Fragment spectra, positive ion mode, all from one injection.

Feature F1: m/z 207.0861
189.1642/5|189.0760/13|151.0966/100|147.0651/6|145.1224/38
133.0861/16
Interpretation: C8H15O6+; most likely C8H14O6 as [M+H]+. No structure assigned. Confidence 0.86. RT = 4017 s Collision energy 35.
Peak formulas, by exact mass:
  m/z 133.0861 C6H13O3+ (C2H2O3 lost)
  m/z 147.0651 C6H11O4+ (C2H4O2 lost)
  m/z 151.0966 C6H15O4+ (C2O2 lost)
  m/z 189.0760 C8H13O5+ (H2O lost)

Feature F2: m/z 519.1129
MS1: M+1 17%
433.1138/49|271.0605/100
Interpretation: Tentatively O=C(O)CC(=O)OCC1OC(Oc2cc(O)c3c(=O)cc(-c4ccc(O)cc4)oc3c2)C(O)C(O)C1O or a related isomer (C24H22O13, [M+H]+). Confidence 0.57. RT = 4024 s Collision energy 35.
Peak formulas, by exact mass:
  m/z 271.0605 C15H11O5+
  m/z 433.1138 C21H21O10+ (C3H2O3 lost)

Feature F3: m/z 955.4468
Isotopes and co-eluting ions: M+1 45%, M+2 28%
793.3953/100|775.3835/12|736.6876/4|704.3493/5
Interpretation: Mass differences fit C6H10O5 to 793.3953, C6H12O6 to 775.3835. RT = 4045 s Collision energy 35.

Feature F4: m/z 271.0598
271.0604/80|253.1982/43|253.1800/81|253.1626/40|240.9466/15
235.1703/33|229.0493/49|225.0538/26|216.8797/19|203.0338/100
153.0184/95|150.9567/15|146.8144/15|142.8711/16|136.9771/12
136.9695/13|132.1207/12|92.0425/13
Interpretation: Ion formula C15H11O5+; adduct and structure open. Some main peaks are unassigned, so the spectrum may be mixed. RT = 4056 s Collision energy 35.

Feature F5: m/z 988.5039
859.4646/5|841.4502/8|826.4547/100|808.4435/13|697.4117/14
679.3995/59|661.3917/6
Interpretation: Mass differences fit C6H10O5 to 826.4547, C6H12O6 to 808.4435. RT = 4064 s Collision energy 35.

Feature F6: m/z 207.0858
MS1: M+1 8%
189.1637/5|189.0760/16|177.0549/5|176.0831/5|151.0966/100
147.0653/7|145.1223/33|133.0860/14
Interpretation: C8H15O6+; most likely C8H14O6 as [M+H]+. No structure assigned. Confidence 0.86. RT = 4122 s Collision energy 35.
Peak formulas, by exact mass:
  m/z 133.0860 C6H13O3+ (C2H2O3 lost)
  m/z 147.0653 C6H11O4+ (C2H4O2 lost)
  m/z 151.0966 C6H15O4+ (C2O2 lost)
  m/z 189.0760 C8H13O5+ (H2O lost)

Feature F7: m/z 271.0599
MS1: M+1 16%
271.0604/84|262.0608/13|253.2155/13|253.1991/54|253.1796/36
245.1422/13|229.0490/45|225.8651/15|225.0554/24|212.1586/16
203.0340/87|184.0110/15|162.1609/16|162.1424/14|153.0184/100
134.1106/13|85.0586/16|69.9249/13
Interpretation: Ion formula C15H11O5+; adduct and structure open. Some main peaks are unassigned, so the spectrum may be mixed. RT = 4156 s Collision energy 35.

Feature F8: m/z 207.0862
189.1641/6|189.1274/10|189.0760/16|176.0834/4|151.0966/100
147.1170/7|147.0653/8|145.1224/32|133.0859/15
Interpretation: C8H15O6+; most likely C8H14O6 as [M+H]+. No structure assigned. Confidence 0.85. RT = 4175 s Collision energy 35.
Peak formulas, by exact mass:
  m/z 133.0859 C6H13O3+ (C2H2O3 lost)
  m/z 147.0653 C6H11O4+ (C2H4O2 lost)
  m/z 151.0966 C6H15O4+ (C2O2 lost)
  m/z 189.0760 C8H13O5+ (H2O lost)

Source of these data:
Listed for the study as a whole: Petroselinum crispum, blank sample
MS platform: LTQ-FT (Thermo Fisher Scientific)
Sample: tissue: shoot; organism: Petroselinum crispum; cultivar: Paramount; treatment: greenhouse grown
Project: LC-MS analysis of parsley
